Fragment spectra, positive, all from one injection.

Scan(spectrum="S1", prec_mz=131.1181, mass_to_charge=[88.113, 87.092, 88.076, 70.066, 60.045, 56.050, 89.071, 57.071, 72.082, 113.071, 114.092, 74.097, 114.056, 86.097, 89.116, 131.118, 61.011, 74.959, 74.903, 86.061, 74.978, 66.054], abundance=[100, 98, 75, 34, 30, 20, 18, 17, 17, 16, 14, 13, 13, 12, 11, 11, 10, 10, 9, 9, 9, 9], label=["C5H14N+ (HNCO lost)", "C4H11N2+ (C2H4O lost)", "C4H10NO+ (C2H5N lost)", "C4H8N+ (C2H7NO lost)", "C2H6NO+ (C4H9N lost)", "C3H6N+ (C3H9NO lost)", "C3H9N2O+ (C3H6 lost)", "C4H9+ (C2H6N2O lost)", "C4H10N+ (C2H5NO lost)", "", "C6H12NO+ (NH3 lost)", "C4H12N+ (C2H3NO lost)", "", "C5H12N+ (CH3NO lost)", "", "C6H15N2O+ (precursor)", "", "", "", "C4H8NO+ (C2H7N lost)", "", ""])
Interpretation: C6H15N2O+; most likely C6H14N2O as [M+H]+. No structure assigned. Retention 0.9 min. Energy setting: 35.

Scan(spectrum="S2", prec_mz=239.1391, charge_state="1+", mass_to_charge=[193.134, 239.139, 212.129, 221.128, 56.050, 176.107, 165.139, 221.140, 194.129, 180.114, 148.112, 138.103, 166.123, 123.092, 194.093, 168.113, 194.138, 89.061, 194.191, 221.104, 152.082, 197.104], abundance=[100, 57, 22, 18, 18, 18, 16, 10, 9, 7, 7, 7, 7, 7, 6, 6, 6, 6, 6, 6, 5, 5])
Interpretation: Losses from the precursor: CH2O2 to 193.134. Fragments with one fitting formula: 166.123 C10H16NO+, 165.139 C10H17N2+, 148.112 C10H14N+, 123.092 C7H11N2+, 89.061 C4H9O2+. The spectrum may be mixed. Retention 0.9 min. Energy setting: 35.

Scan(spectrum="S3", prec_mz=130.1592, charge_state="1+", mass_to_charge=[130.159, 88.113, 87.092, 74.097, 84.045, 57.071, 88.076, 70.066, 113.071, 60.045, 84.082, 112.076, 60.958, 112.087, 89.072, 86.097, 71.061, 82.868], abundance=[100, 39, 12, 9, 9, 7, 6, 5, 3, 3, 3, 2, 2, 2, 2, 2, 2, 2], label=["C8H20N+ (precursor)", "C5H14N+ (C3H6 lost)", "", "C4H12N+ (C4H8 lost)", "", "C4H9+ (C4H11N lost)", "", "", "", "", "", "", "", "", "", "C5H12N+ (C3H8 lost)", "", ""])
Interpretation: Ion formula probably C8H20N+. A better scan would help confirm this. Retention 0.9 min. Energy setting: 35.

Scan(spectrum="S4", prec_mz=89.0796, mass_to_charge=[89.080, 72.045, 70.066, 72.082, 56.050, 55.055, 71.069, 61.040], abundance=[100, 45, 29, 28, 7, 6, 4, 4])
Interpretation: Not annotated. The spectrum may be mixed. Retention 0.9 min. Energy setting: 35.

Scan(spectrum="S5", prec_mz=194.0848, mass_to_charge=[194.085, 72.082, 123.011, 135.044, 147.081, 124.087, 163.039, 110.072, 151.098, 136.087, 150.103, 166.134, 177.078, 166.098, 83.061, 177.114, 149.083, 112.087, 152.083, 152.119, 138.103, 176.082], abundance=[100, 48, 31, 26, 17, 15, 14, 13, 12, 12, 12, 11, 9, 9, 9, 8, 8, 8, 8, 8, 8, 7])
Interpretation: Fragments with one fitting formula: 72.082 C4H10N+. The spectrum may be mixed. Retention 1.0 min. Energy setting: 35.

Scan(spectrum="S6", prec_mz=193.1087, mass_to_charge=[193.109, 72.082, 135.044, 110.072, 165.114, 123.011, 124.087, 115.965, 175.098, 166.098, 151.098, 148.087, 136.087, 166.134, 149.083, 176.082, 123.067, 150.103, 122.072, 147.081, 176.118, 123.092], abundance=[100, 33, 21, 21, 20, 18, 17, 16, 15, 15, 15, 15, 14, 14, 14, 14, 13, 12, 11, 10, 9, 9], label=["C9H13N4O+ (precursor)", "C4H10N+", "", "C5H8N3+ (C4H5NO lost)", "C8H13N4+ (CO lost)", "", "C6H10N3+ (C3H3NO lost)", "", "C9H11N4+ (H2O lost)", "C8H12N3O+ (HCN lost)", "C7H11N4+ (C2H2O lost)", "C8H10N3+ (CH3NO lost)", "C7H10N3+ (C2H3NO lost)", "", "C7H9N4+ (C2H4O lost)", "C9H10N3O+ (NH3 lost)", "C5H7N4+ (C4H6O lost)", "C8H12N3+ (HNCO lost)", "C6H8N3+ (C3H5NO lost)", "C8H9N3+•", "", "C7H11N2+ (C2H2N2O lost)"])
Interpretation: Ion formula probably C9H13N4O+. Retention 1.0 min. Energy setting: 35.

Scan(spectrum="S7", prec_mz=170.0926, mass_to_charge=[125.108, 170.092, 152.082, 89.072, 126.103, 110.072, 125.071, 72.045, 128.082, 111.092, 127.098, 124.087, 111.056, 153.102, 153.066, 110.060, 99.056, 98.072, 142.061, 127.087, 72.081, 55.947], abundance=[100, 54, 24, 20, 19, 17, 14, 13, 13, 12, 12, 11, 10, 10, 9, 8, 7, 6, 6, 5, 5, 5], label=["", "C7H12N3O2+ (precursor)", "C7H10N3O+ (H2O lost)", "C3H9N2O+ (C4H3NO lost)", "C6H12N3+ (CO2 lost)", "C5H8N3+ (C2H4O2 lost)", "C6H9N2O+ (CH3NO lost)", "C3H6NO+ (C4H6N2O lost)", "C5H10N3O+ (C2H2O lost)", "C6H11N2+ (CHNO2 lost)", "", "C6H10N3+ (CH2O2 lost)", "C5H7N2O+ (C2H5NO lost)", "", "C7H9N2O2+ (NH3 lost)", "C6H8NO+ (CH4N2O lost)", "C4H7N2O+ (C3H5NO lost)", "C4H8N3+ (C3H4O2 lost)", "C5H8N3O2+ (C2H4 lost)", "C6H11N2O+ (HNCO lost)", "C4H10N+ (C3H2N2O2 lost)", ""])
Interpretation: Composition C7H12N3O2+; not identified further. Retention 1.0 min. Energy setting: 35.

Scan(spectrum="S8", prec_mz=183.1243, charge_state="1+", mass_to_charge=[183.124, 124.087, 166.098, 165.077, 138.103, 138.066, 98.985, 109.077, 110.071, 140.082, 166.062, 112.087, 165.102, 142.098, 139.098, 125.071, 95.061, 126.103, 136.087, 139.123, 141.114, 96.056], abundance=[100, 73, 53, 35, 31, 30, 28, 27, 27, 27, 25, 25, 25, 24, 23, 23, 22, 21, 21, 21, 21, 20], label=["C8H15N4O+ (precursor)", "C6H10N3+ (C2H5NO lost)", "C8H12N3O+ (NH3 lost)", "", "C7H12N3+ (CH3NO lost)", "C6H8N3O+ (C2H7N lost)", "", "C6H9N2+ (C2H6N2O lost)", "C5H8N3+ (C3H7NO lost)", "C6H10N3O+ (C2H5N lost)", "", "C5H10N3+ (C3H5NO lost)", "", "C6H12N3O+ (C2H3N lost)", "C6H11N4+ (C2H4O lost)", "C6H9N2O+ (C2H6N2 lost)", "C5H7N2+ (C3H8N2O lost)", "C6H12N3+ (C2H3NO lost)", "C7H10N3+ (CH5NO lost)", "", "C6H13N4+ (C2H2O lost)", "C4H6N3+ (C4H9NO lost)"])
Interpretation: Ion formula probably C8H15N4O+. The spectrum may be mixed. Retention 1.0 min. Energy setting: 35.

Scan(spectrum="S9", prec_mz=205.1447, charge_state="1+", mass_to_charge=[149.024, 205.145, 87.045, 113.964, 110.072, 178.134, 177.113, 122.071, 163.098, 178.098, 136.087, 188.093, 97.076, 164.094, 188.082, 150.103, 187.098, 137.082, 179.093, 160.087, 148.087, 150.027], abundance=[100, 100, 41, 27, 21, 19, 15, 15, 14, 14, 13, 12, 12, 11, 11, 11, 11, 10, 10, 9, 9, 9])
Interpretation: Fragments with one fitting formula: 150.103 C8H12N3+, 148.087 C8H10N3+, 137.082 C6H9N4+, 136.087 C7H10N3+, 122.071 C6H8N3+, 110.072 C5H8N3+, 97.076 C5H9N2+, 87.045 C4H7O2+. Possible markers: 110.072 (histidine immonium). The spectrum may be mixed. Retention 1.0 min. Energy setting: 35.

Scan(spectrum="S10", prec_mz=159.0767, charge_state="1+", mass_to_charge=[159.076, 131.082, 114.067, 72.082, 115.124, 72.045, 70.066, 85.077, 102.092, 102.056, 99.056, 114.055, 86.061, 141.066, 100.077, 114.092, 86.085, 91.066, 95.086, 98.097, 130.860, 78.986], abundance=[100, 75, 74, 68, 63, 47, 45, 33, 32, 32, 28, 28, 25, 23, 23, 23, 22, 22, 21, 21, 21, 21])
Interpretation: Losses from the precursor: CO to 131.082, CH3NO to 114.055, C2H4O2 to 99.056, C2H2O3 to 85.077. Fragments with one fitting formula: 141.066 C6H9N2O2+, 131.082 C5H11N2O2+, 114.067 C4H8N3O+, 114.055 C5H8NO2+, 102.056 C4H8NO2+, 100.077 C5H10NO+, 99.056 C4H7N2O+, 86.061 C4H8NO+, 85.077 C4H9N2+, 72.082 C4H10N+, 72.045 C3H6NO+, 70.066 C4H8N+. Possible markers: 70.066 (proline immonium). Retention 1.0 min. Energy setting: 35.

Scan(spectrum="S11", prec_mz=209.1399, charge_state="1+", mass_to_charge=[209.140, 150.103, 203.972, 122.072, 182.129, 124.087, 192.088, 110.072, 192.113, 98.072, 191.093, 164.082, 138.103, 136.087, 97.077, 165.113, 149.082, 59.061, 163.099, 167.093, 113.071, 126.066], abundance=[100, 32, 27, 25, 24, 22, 21, 20, 19, 19, 18, 18, 16, 16, 16, 16, 14, 14, 13, 12, 12, 12], label=["C10H17N4O+ (precursor)", "C8H12N3+ (C2H5NO lost)", "", "C6H8N3+ (C4H9NO lost)", "C9H16N3O+ (HCN lost)", "C6H10N3+ (C4H7NO lost)", "", "C5H8N3+ (C5H9NO lost)", "C10H14N3O+ (NH3 lost)", "C4H8N3+", "", "C8H10N3O+ (C2H7N lost)", "C7H12N3+ (C3H5NO lost)", "C7H10N3+ (C3H7NO lost)", "C5H9N2+", "C8H13N4+ (C2H4O lost)", "C7H9N4+ (C3H8O lost)", "C2H7N2+", "C8H11N4+ (C2H6O lost)", "C7H11N4O+ (C3H6 lost)", "C5H9N2O+ (C5H8N2 lost)", "C5H8N3O+ (C5H9N lost)"])
Interpretation: Ion formula probably C10H17N4O+. This ion alone may not settle the call. The spectrum may be mixed. Retention 1.0 min. Energy setting: 35.

Scan(spectrum="S12", prec_mz=126.0665, mass_to_charge=[126.067, 109.076, 84.056, 85.077, 56.050, 81.045, 108.056, 98.072, 109.040, 99.092, 57.046, 68.050, 97.077, 83.061, 82.066, 111.080, 84.081, 71.061, 99.020, 95.061, 86.088, 63.886], abundance=[100, 13, 9, 9, 8, 7, 7, 7, 6, 6, 6, 6, 6, 5, 4, 4, 3, 3, 3, 3, 3, 3], label=["C5H8N3O+ (precursor)", "", "C3H6N3+ (C2H2O lost)", "", "C3H6N+ (C2H2N2O lost)", "C4H5N2+ (CH3NO lost)", "C5H6N3+ (H2O lost)", "C4H8N3+ (CO lost)", "C5H5N2O+ (NH3 lost)", "", "C2H5N2+ (C3H3NO lost)", "C4H6N+ (CH2N2O lost)", "", "C4H7N2+ (HNCO lost)", "", "", "", "C3H7N2+ (C2HNO lost)", "", "", "", ""])
Interpretation: C5H8N3O+; most likely C5H7N3O as [M+H]+. No structure assigned. Retention 1.0 min. Energy setting: 35.
Ranked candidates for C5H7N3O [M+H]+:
  1-(2-amino-1H-imidazol-5-yl)ethanone, CC(=O)c1cnc(N)[nH]1: 0.13
  N-(1H-imidazol-5-yl)acetamide, CC(=O)Nc1cnc[nH]1: 0.05
  something else: 0.82

Scan(spectrum="S13", prec_mz=113.0713, mass_to_charge=[96.081, 70.066, 113.071, 71.061, 95.061, 85.077, 96.056, 79.055, 56.050, 72.082, 68.050, 57.046, 72.045, 69.046, 58.066, 69.071, 96.045, 54.035, 67.909, 81.058, 72.938, 55.993], abundance=[100, 83, 42, 38, 31, 26, 17, 16, 15, 11, 10, 9, 9, 7, 7, 7, 6, 6, 5, 5, 5, 4], label=["", "C4H8N+ (HNCO lost)", "C5H9N2O+ (precursor)", "C3H7N2+ (C2H2O lost)", "C5H7N2+ (H2O lost)", "C4H9N2+ (CO lost)", "", "", "C3H6N+ (C2H3NO lost)", "", "C4H6N+ (CH3NO lost)", "C2H5N2+ (C3H4O lost)", "C3H6NO+ (C2H3N lost)", "C3H5N2+ (C2H4O lost)", "C3H8N+ (C2HNO lost)", "", "C5H6NO+ (NH3 lost)", "C3H4N+ (C2H5NO lost)", "", "", "", ""])
Interpretation: Composition C5H9N2O+; not identified further. The spectrum may be mixed. Retention 1.0 min. Energy setting: 35.

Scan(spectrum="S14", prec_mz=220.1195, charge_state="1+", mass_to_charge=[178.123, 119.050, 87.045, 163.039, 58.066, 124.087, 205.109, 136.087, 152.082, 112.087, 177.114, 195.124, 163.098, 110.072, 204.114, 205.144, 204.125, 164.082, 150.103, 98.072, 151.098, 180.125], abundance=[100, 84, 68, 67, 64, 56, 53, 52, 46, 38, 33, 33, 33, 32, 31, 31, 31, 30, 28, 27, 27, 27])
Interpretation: Losses from the precursor: HNCO to 177.114, C6H10O5 to 58.066. Fragments with one fitting formula: 163.098 C8H11N4+, 152.082 C7H10N3O+, 151.098 C6H15O4+, 150.103 C8H12N3+, 136.087 C7H10N3+, 124.087 C6H10N3+, 112.087 C5H10N3+, 110.072 C5H8N3+, 98.072 C4H8N3+, 87.045 C4H7O2+. Possible markers: 110.072 (histidine immonium). The spectrum may be mixed. Retention 1.1 min. Energy setting: 35.

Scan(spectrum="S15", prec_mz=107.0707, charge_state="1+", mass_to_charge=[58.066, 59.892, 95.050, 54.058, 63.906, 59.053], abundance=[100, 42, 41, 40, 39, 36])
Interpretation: Ion formula probably C4H11O3+. May be an in-source fragment. Much of the strong signal is not assigned to this ion. Retention 1.1 min. Energy setting: 35.

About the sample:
Organism or sample type: Bacteroides thetaiotaomicron
MS platform: Thermo Q-Exactive HF
Preparation in this study: Microbial cells quenched; polyamines Fmoc-derivatized and run on C18 LC-HRMS (positive); polar extracts (MTBE/water) run on ZIC-pHILIC, Q-Exactive HF, 24 h 13C-inulin incubation.
Material: microbial cells
Time: 24 h
Treatment: 13C-labelled inulin tracer
Strain: ATCC 29148
Method: HILIC-HRMS
Dataset: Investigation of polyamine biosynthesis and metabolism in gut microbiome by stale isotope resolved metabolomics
